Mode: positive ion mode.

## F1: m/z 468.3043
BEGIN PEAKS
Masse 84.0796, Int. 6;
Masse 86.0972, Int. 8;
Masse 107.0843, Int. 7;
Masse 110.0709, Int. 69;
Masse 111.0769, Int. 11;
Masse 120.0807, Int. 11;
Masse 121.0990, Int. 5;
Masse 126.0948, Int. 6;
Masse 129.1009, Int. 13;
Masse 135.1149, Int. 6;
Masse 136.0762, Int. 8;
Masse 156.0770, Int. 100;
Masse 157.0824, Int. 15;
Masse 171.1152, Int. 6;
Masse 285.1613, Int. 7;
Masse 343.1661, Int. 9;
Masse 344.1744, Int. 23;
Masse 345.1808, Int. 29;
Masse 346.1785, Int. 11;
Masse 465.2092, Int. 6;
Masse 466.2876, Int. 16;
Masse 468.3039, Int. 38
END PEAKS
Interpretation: Likely formula C24H41N3O6 ([M+H]+, ion C24H42N3O6+). A better scan would help confirm this. tR 4.7 min.
Peak formulas, by exact mass: 84.0796: C5H10N+; 86.0972: C5H12N+; 107.0843: C8H11+; 110.0709: C5H8N3+; 120.0807: C8H10N+; 121.0990: C9H13+; 129.1009: C6H13N2O+; 135.1149: C10H15+; 136.0762: C8H10NO+; 156.0770: C6H10N3O2+; 171.1152: C13H15+; 468.3039: C24H42N3O6+ (precursor)
Ranked candidates for C24H41N3O6 [M+H]+: CCCCCCCCC1OOC(CCCCCCCC(=O)NC(Cc2cnc[nH]2)C(=O)O)O1 (in silico): 0.14; none of these: 0.86

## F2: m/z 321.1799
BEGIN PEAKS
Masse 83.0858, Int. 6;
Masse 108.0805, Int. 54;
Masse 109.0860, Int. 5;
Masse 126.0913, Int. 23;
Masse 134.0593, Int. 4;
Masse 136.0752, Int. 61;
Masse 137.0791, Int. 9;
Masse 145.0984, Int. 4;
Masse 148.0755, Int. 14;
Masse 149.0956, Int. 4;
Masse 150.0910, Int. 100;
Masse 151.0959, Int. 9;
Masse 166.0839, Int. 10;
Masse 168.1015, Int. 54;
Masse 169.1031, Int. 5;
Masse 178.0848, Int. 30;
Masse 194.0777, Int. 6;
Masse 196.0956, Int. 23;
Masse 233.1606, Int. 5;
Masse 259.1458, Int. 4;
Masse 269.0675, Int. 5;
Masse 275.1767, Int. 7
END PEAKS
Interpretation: Likely formula C17H24N2O4 ([M+H]+, ion C17H25N2O4+). A better scan would help confirm this. tR 4.7 min.
Peak formulas, by exact mass: 83.0858: C6H11+; 108.0805: C7H10N+; 126.0913: C7H12NO+; 136.0752: C8H10NO+; 145.0984: C6H13N2O2+; 148.0755: C9H10NO+; 150.0910: C9H12NO+; 166.0839: C9H12NO2+; 168.1015: C9H14NO2+; 178.0848: C10H12NO2+; 196.0956: C10H14NO3+; 259.1458: C15H19N2O2+ loss of C2H6O2; 275.1767: C16H23N2O2+ loss of CH2O2

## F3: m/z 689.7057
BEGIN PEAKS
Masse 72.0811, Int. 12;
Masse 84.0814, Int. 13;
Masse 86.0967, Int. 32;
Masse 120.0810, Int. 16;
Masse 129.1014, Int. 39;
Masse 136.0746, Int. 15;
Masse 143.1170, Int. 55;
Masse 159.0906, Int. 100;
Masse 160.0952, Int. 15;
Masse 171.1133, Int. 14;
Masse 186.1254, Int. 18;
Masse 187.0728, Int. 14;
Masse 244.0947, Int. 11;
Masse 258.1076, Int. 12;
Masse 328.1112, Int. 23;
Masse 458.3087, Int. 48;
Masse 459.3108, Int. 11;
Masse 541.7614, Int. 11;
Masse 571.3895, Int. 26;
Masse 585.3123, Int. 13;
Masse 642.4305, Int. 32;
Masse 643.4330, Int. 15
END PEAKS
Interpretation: By mass alone: 86.0967 C5H12N+, 84.0814 C5H10N+, 72.0811 C4H10N+. No formula scored well. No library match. tR 4.8 min.

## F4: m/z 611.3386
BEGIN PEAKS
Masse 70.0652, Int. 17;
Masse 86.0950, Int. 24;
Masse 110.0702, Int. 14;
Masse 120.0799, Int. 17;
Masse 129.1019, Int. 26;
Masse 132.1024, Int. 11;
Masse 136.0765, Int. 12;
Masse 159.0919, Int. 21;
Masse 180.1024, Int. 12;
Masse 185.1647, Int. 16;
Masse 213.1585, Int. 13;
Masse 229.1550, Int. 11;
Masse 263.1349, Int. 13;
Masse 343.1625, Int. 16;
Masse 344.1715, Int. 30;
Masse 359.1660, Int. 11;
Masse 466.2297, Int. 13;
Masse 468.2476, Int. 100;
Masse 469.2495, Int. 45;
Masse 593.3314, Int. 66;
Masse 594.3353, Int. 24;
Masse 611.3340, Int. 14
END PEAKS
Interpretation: Likely formula C33H46N4O7 ([M+H]+, ion C33H47N4O7+). Likely class: Tetrapyrroles and derivatives. A better scan would help confirm this. tR 4.8 min.
Peak formulas, by exact mass: 70.0652: C4H8N+; 86.0950: C5H12N+; 110.0702: C5H8N3+; 120.0799: C8H10N+; 129.1019: C6H13N2O+; 132.1024: C6H14NO2+; 136.0765: C8H10NO+; 159.0919: C10H11N2+; 180.1024: C10H14NO2+; 185.1647: C10H21N2O+; 213.1585: C11H21N2O2+; 466.2297: C26H32N3O5+; 593.3314: C33H45N4O6+ loss of H2O; 611.3340: C33H47N4O7+ (precursor)

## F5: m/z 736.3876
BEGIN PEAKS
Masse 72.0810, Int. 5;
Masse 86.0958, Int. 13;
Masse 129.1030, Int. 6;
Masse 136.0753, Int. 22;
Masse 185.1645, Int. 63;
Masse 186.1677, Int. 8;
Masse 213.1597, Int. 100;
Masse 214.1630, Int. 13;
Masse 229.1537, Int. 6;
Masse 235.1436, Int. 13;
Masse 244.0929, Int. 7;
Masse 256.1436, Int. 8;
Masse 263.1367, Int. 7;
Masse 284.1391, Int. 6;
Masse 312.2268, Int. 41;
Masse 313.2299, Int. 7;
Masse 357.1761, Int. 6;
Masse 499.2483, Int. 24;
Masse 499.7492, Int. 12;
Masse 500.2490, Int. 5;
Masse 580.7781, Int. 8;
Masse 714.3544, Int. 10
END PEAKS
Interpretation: By mass alone: 86.0958 C5H12N+, 72.0810 C4H10N+. No formula scored well. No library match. tR 4.8 min.

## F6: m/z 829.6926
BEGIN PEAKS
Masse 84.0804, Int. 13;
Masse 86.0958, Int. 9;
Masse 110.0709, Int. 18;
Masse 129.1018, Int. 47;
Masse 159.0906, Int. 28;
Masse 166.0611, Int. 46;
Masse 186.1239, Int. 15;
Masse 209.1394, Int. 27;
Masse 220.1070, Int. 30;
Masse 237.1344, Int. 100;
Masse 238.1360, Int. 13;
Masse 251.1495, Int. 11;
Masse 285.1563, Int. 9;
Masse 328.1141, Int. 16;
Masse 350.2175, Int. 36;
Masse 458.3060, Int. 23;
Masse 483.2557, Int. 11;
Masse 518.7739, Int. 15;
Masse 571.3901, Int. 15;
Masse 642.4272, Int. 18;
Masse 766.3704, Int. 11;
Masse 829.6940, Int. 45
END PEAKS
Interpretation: By mass alone: 86.0958 C5H12N+, 84.0804 C5H10N+. No formula scored well. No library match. tR 4.8 min.

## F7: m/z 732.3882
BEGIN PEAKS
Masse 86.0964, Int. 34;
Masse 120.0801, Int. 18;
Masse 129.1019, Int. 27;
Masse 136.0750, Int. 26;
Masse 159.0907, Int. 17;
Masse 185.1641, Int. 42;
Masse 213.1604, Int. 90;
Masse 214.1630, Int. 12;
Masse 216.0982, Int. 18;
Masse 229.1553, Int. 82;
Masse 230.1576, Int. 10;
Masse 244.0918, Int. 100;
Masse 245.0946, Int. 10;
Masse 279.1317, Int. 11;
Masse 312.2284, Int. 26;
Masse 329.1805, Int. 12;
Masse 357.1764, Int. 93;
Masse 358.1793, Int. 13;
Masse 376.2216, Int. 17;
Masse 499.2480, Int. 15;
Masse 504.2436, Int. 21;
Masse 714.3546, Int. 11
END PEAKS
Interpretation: By mass alone: 86.0964 C5H12N+. No formula scored well. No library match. tR 4.8 min.

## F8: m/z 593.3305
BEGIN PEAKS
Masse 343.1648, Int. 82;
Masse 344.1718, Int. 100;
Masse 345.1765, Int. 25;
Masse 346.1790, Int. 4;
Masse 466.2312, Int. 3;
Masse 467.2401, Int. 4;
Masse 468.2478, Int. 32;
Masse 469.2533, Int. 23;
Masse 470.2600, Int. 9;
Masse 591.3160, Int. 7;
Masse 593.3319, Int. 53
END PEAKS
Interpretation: Likely formula C33H44N4O6 ([M+H]+, ion C33H45N4O6+). tR 4.8 min.
Peak formulas, by exact mass: 344.1718: C22H22N3O+; 469.2533: C28H37O6+; 470.2600: C26H36N3O5+; 593.3319: C33H45N4O6+ (precursor)
Ranked candidates for C33H44N4O6 [M+H]+: CCC1=C(C)C(=O)NC1CC1=NC(=Cc2[nH]c(CC3NC(=O)C(CC)C3C)c(C)c2CCC(=O)O)C(CCC(=O)O)=C1C (in silico): 0.12; CCC=C(C)C(Cc1[nH]c(C=C2N=C(CC3NC(=O)C(C)=C3CC)C(C)=C2CCC(=O)O)c(CCC(=O)O)c1C)NC=O: 0.04; none of these: 0.84

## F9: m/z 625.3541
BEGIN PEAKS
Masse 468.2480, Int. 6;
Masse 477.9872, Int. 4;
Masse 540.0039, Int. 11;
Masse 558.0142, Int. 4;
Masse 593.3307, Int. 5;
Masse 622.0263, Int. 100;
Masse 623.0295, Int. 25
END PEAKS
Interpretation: Ion formula probably C34H49N4O7+. A better scan would help confirm this. Much of the strong signal is not assigned to this ion. tR 5.0 min.

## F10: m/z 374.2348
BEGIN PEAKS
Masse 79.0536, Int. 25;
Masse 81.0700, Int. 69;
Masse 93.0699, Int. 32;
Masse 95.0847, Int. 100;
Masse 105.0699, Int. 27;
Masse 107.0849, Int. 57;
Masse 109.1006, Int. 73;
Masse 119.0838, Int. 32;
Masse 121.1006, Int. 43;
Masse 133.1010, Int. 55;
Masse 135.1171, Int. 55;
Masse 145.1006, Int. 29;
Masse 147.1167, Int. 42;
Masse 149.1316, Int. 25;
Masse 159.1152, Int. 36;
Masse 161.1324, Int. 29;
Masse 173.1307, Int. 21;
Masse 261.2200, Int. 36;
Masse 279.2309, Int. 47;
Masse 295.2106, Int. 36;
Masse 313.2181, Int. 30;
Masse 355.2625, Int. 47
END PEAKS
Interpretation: Tentative formulas, best first: C19H36NO4S+ (95% of fragment height). If right, neutral C19H35NO4S, [M+H]+. Assuming C19H36NO4S+: main product ions: 313.2181 C18H33O2S+, 295.2106 C18H31OS+, 279.2309 C18H31O2+, 261.2200 C18H29O+, 173.1307 C13H17+, 161.1324 C12H17+, 159.1152 C12H15+, 149.1316 C11H17+, 147.1167 C11H15+, 145.1006 C11H13+, 135.1171 C10H15+, 133.1010 C10H13+, 121.1006 C9H13+, 119.0838 C9H11+, 109.1006 C8H13+, 107.0849 C8H11+, 105.0699 C8H9+, 95.0847 C7H11+, 93.0699 C7H9+, 81.0700 C6H9+, 79.0536 C6H7+. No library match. tR 5.0 min.

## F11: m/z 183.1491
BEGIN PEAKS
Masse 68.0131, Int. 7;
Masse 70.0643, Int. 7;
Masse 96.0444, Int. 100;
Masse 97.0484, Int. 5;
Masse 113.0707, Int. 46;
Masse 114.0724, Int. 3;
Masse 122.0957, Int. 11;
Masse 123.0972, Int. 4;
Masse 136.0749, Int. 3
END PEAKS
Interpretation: Likely formula C10H18N2O ([M+H]+, ion C10H19N2O+). tR 5.1 min.
Peak formulas, by exact mass: 68.0131: C3H2NO+; 70.0643: C4H8N+; 96.0444: C5H6NO+ loss of C5H13N; 113.0707: C5H9N2O+ loss of C5H10; 122.0957: C8H12N+ loss of C2H7NO

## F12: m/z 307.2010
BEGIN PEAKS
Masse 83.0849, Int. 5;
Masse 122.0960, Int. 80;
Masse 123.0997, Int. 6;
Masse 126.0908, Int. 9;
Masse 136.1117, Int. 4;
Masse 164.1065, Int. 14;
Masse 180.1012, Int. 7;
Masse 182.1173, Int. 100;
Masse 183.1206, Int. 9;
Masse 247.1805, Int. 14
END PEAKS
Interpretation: Ion formula probably C17H27N2O3+. tR 5.1 min.
Peak formulas, by exact mass: 83.0849: C6H11+; 122.0960: C8H12N+; 126.0908: C7H12NO+; 136.1117: C9H14N+; 164.1065: C10H14NO+; 180.1012: C10H14NO2+; 182.1173: C10H16NO2+; 247.1805: C15H23N2O+ loss of C2H4O2

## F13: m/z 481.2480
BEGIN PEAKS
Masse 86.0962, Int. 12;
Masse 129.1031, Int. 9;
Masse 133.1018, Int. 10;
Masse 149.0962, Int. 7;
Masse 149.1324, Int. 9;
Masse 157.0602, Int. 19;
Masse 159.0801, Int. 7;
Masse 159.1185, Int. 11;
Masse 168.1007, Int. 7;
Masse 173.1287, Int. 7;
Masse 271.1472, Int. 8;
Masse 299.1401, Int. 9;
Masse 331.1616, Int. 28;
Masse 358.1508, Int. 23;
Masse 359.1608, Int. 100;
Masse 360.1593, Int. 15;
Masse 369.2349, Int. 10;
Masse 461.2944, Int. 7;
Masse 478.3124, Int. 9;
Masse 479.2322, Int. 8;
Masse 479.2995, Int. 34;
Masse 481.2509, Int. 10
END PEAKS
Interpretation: By mass alone: 149.1324 C11H17+, 86.0962 C5H12N+. No formula scored well. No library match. tR 5.2 min.

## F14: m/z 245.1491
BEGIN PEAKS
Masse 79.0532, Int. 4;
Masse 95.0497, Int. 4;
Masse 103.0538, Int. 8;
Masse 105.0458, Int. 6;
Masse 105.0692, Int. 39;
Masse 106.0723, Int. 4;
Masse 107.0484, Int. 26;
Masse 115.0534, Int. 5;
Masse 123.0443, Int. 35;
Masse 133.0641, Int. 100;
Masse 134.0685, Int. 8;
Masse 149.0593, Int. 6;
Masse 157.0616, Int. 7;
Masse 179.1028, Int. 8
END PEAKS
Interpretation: Ion formula C11H21N2O4+; adduct and structure open. A better scan would help confirm this. tR 5.2 min.
Peak formulas, by exact mass: 103.0538: C8H7+; 105.0458: C6H5N2+; 105.0692: C8H9+; 107.0484: C7H7O+; 115.0534: C9H7+; 123.0443: C7H7O2+; 133.0641: C9H9O+; 149.0593: C9H9O2+ loss of C2H12N2O2; 157.0616: C6H9N2O3+ loss of C5H12O; 179.1028: C6H15N2O4+ loss of C5H6

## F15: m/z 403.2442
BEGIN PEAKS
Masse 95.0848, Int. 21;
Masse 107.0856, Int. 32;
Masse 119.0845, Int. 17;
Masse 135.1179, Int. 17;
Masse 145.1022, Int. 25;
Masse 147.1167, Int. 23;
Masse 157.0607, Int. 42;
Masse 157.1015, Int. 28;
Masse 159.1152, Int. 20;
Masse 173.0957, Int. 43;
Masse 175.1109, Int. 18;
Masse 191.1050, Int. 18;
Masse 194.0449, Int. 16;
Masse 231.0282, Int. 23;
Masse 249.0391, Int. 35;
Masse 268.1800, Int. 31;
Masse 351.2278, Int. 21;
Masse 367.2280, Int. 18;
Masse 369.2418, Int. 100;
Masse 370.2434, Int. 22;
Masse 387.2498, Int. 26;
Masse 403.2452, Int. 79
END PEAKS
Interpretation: By mass alone: 135.1179 C10H15+, 107.0856 C8H11+. No formula scored well. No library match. tR 5.2 min.

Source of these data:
Source: Rattus norvegicus
Acquired on: impact
Study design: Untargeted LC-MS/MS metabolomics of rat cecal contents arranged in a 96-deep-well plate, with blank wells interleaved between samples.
Method: C18 reversed-phase UHPLC, positive mode, Bruker maXis Impact
Material: cecal content
